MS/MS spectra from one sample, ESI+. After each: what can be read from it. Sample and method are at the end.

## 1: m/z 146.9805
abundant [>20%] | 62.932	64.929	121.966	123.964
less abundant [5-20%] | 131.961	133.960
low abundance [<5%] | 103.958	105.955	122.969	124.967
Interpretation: Likely inorganic or metal-containing ion. RT = 784 s

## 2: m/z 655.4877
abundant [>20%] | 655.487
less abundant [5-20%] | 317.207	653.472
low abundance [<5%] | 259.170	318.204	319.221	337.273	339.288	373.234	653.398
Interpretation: Ion formula probably C39H68NaO6+. RT = 657 s.
Fragment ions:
- 259.170 C17H23O2+
- 317.207 C18H30NaO3+
- 373.234 C21H34NaO4+
- 655.487 C39H68NaO6+ (precursor)

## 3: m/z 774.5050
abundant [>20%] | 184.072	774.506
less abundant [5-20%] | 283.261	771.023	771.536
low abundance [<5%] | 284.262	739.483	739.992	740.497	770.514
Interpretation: Ion formula probably C44H73NO8P+. RT = 708 s

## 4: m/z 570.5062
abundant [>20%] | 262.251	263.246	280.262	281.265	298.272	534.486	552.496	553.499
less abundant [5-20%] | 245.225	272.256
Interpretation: Ion C34H68NO5+, likely [M+H]+ of C34H67NO5; structure open. RT = 626 s.
Fragment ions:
- 245.225 C18H29+
- 262.251 C18H32N+
- 280.262 C18H34NO+
- 298.272 C18H36NO2+
- 534.486 C34H64NO3+
- 552.496 C34H66NO4+

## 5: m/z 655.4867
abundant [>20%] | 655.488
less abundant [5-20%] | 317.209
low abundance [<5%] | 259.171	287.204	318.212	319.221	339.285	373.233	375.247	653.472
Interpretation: Ion formula probably C39H68NaO6+. RT = 656 s.
Fragment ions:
- 259.171 C17H23O2+
- 339.285 C19H40NaO3+
- 373.233 C21H34NaO4+
- 655.488 C39H68NaO6+ (precursor)

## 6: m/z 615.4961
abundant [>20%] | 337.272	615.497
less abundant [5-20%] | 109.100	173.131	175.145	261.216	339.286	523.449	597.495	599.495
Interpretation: Ion C39H67O5+, likely [M+H]+ of C39H66O5; structure open. RT = 630 s

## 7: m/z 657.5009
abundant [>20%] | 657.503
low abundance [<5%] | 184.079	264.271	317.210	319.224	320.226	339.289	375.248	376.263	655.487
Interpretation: Ion formula probably C39H70NaO6+. RT = 671 s.
Fragment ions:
- 319.224 C18H32NaO3+
- 375.248 C21H36NaO4+
- 657.503 C39H70NaO6+ (precursor)

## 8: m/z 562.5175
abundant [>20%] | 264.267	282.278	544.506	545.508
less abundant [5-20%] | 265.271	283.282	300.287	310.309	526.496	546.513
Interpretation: Tentatively the lipid Cer 36:3;O2 (C36H67NO3, [M+H]+). RT = 654 s.
Fragment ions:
- 264.267 C18H34N+
- 282.278 C18H36NO+
- 310.309 C20H40NO+
- 526.496 C36H64NO+
- 544.506 C36H66NO2+

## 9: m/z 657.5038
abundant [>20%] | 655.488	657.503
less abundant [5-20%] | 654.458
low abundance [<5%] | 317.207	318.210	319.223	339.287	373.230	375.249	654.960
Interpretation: Composition C39H70NaO6+; not identified further. RT = 649 s

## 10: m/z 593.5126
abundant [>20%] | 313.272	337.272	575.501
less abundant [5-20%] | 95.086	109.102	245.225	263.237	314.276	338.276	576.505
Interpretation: Ion formula probably C37H69O5+. RT = 642 s.
Fragment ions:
- 95.086 C7H11+
- 109.102 C8H13+
- 245.225 C18H29+
- 263.237 C18H31O+
- 313.272 C19H37O3+
- 337.272 C21H37O3+
- 575.501 C37H67O4+

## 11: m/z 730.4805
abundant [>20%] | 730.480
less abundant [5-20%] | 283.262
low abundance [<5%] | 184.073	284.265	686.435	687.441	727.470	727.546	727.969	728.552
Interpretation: Ranked ion formulas (unconfirmed): C42H69NO7P+ 0.11. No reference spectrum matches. RT = 716 s

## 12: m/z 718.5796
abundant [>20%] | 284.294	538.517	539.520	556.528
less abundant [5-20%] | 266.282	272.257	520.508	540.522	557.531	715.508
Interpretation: Probably HexCer 34:0;O3, C40H79NO9, as [M+H]+. RT = 637 s.
Fragment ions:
- 272.257 C16H34NO2+
- 284.294 C18H38NO+
- 520.508 C34H66NO2+
- 538.517 C34H68NO3+
- 556.528 C34H70NO4+

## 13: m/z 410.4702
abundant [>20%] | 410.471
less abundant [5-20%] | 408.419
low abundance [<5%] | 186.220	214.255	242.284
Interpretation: Ion formula probably C28H60N+. This scan alone may not settle the call. RT = 662 s

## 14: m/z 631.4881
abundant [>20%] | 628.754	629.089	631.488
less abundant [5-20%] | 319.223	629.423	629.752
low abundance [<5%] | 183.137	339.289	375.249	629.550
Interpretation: Ion formula probably C37H68NaO6+. RT = 671 s

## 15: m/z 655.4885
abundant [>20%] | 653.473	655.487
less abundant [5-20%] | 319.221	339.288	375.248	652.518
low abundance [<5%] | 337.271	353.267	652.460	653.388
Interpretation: Ion formula probably C39H68NaO6+. This scan alone may not settle the call. RT = 630 s

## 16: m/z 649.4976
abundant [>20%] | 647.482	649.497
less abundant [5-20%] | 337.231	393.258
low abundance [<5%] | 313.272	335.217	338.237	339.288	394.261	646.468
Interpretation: Ion formula probably C37H70NaO7+. RT = 625 s

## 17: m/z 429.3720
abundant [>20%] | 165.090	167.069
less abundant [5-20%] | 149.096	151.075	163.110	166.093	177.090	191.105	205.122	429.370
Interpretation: Ion formula probably C29H49O2+. RT = 646 s.
Structure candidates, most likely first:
- Cc1c(C)c2c(c(C)c1O)C=CC(C)(CCCC(C)CCCC(C)CCCC(C)C)O2 as [M+H]+ (0.30)
- Tocopherylquinone, CC1=C(C)C(=O)C(CCC(C)(O)CCCC(C)CCCC(C)CCCC(C)C)=C(C)C1=O as [M+H-H2O]+ (0.07)
- something else (0.63)
Fragment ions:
- 149.096 C10H13O+
- 151.075 C9H11O2+
- 165.090 C10H13O2+
- 177.090 C11H13O2+
- 191.105 C12H15O2+
- 205.122 C13H17O2+
- 429.370 C29H49O2+ (precursor)

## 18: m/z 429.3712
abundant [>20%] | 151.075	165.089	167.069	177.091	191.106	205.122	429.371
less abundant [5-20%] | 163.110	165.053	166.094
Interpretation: Composition C29H49O2+; not identified further. This scan alone may not settle the call. RT = 644 s

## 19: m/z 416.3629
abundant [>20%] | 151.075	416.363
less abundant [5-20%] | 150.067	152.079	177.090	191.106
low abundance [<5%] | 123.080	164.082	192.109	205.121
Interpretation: Ranked ion formulas (unconfirmed): C26H46N3O+ 0.54. Top candidate: [M+H]+ of C26H45N3O. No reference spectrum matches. RT = 654 s

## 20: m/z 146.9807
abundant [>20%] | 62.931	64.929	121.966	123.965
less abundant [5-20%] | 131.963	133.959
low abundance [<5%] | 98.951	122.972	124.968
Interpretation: Likely inorganic or metal-containing ion. RT = 783 s

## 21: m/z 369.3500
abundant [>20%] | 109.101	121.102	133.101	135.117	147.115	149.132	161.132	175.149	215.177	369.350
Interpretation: [M+H-H2O]+ of C27H46O; best candidate, uncertain: Cholesterol, CC(C)CCCC(C)C1CCC2C3CC=C4CC(O)CCC4(C)C3CCC12C. RT = 667 s.
Structure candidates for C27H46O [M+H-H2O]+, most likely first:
- Cholesterol, CC(C)CCCC(C)C1CCC2C3CC=C4CC(O)CCC4(C)C3CCC12C (0.59)
- something else (0.41)
Fragment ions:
- 109.101 C8H13+
- 121.102 C9H13+
- 133.101 C10H13+
- 135.117 C10H15+
- 149.132 C11H17+
- 161.132 C12H17+
- 175.149 C13H19+
- 369.350 C27H45+ (precursor)

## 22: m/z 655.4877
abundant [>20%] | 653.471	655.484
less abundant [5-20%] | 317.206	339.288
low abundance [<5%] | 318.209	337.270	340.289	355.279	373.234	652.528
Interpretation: Ion formula probably C39H68NaO6+. This scan alone may not settle the call. RT = 638 s

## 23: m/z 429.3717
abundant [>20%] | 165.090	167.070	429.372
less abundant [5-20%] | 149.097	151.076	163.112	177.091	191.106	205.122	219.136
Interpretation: Ion formula probably C29H49O2+. RT = 643 s.
Structure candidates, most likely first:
- Cc1c(C)c2c(c(C)c1O)C=CC(C)(CCCC(C)CCCC(C)CCCC(C)C)O2 as [M+H]+ (0.30)
- Tocopherylquinone, CC1=C(C)C(=O)C(CCC(C)(O)CCCC(C)CCCC(C)CCCC(C)C)=C(C)C1=O as [M+H-H2O]+ (0.07)
- something else (0.63)
Fragment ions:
- 149.097 C10H13O+
- 151.076 C9H11O2+
- 163.112 C11H15O+
- 165.090 C10H13O2+
- 177.091 C11H13O2+
- 191.106 C12H15O2+
- 205.122 C13H17O2+
- 219.136 C14H19O2+
- 429.372 C29H49O2+ (precursor)

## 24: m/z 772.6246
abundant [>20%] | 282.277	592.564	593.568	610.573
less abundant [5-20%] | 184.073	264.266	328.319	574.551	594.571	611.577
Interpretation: Ion C44H86NO9+, likely [M+H]+ of C44H85NO9; structure open. RT = 684 s.
Fragment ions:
- 282.277 C18H36NO+
- 328.319 C20H42NO2+
- 592.564 C38H74NO3+
- 610.573 C38H76NO4+

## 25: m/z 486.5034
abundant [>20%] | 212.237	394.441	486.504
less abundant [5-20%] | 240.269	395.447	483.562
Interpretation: Ion C34H64N+, likely [M]+ of C34H64N; structure open. RT = 749 s.
Structure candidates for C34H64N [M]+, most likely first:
- benzyl-methyl-di(tridecyl)azanium, CCCCCCCCCCCCC[N+](C)(CCCCCCCCCCCCC)Cc1ccccc1 (0.20)
- CCCCCCCCCCCCCC[N+](C)(CCCCCCCCCCCC)Cc1ccccc1 (in silico) (0.15)
- something else (0.65)
Fragment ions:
- 212.237 C14H30N+
- 240.269 C16H34N+
- 394.441 C27H56N+
- 486.504 C34H64N+ (precursor)

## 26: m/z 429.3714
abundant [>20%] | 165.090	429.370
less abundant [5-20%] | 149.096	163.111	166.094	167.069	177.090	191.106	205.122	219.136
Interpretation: Ion formula probably C29H49O2+. RT = 647 s.
Structure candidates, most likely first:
- Cc1c(C)c2c(c(C)c1O)C=CC(C)(CCCC(C)CCCC(C)CCCC(C)C)O2 as [M+H]+ (0.30)
- Tocopherylquinone, CC1=C(C)C(=O)C(CCC(C)(O)CCCC(C)CCCC(C)CCCC(C)C)=C(C)C1=O as [M+H-H2O]+ (0.07)
- something else (0.63)
Fragment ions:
- 149.096 C10H13O+
- 163.111 C11H15O+
- 165.090 C10H13O2+
- 177.090 C11H13O2+
- 191.106 C12H15O2+
- 205.122 C13H17O2+
- 219.136 C14H19O2+
- 429.370 C29H49O2+ (precursor)

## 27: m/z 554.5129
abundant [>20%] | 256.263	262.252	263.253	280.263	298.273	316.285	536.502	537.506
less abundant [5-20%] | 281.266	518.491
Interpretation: Tentatively the lipid Cer 34:1;O3 (C34H67NO4, [M+H]+). RT = 645 s.
Fragment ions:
- 256.263 C16H34NO+
- 262.252 C18H32N+
- 280.263 C18H34NO+
- 298.273 C18H36NO2+
- 316.285 C18H38NO3+
- 518.491 C34H64NO2+
- 536.502 C34H66NO3+

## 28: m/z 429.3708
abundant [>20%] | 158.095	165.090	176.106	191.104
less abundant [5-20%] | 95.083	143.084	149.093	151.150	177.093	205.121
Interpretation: Ion formula probably C29H49O2+. RT = 638 s

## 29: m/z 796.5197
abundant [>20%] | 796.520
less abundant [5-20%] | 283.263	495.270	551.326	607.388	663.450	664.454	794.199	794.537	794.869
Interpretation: Formula: undetermined. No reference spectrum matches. RT = 710 s

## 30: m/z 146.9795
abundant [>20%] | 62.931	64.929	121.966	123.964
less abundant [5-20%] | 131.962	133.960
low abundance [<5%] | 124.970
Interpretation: Likely inorganic or metal-containing ion. RT = 706 s

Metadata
Source given for the study: food metagenome
Instrument: maXis
Sample metadata: material: food; method: C18 reverse phase, positive ESI, maXis Impact HD; extract: ethanol-water
Project: GFOP - Food - Plate1-26;28
Keywords: Food, Global FoodOmics, GFOP, Beverage
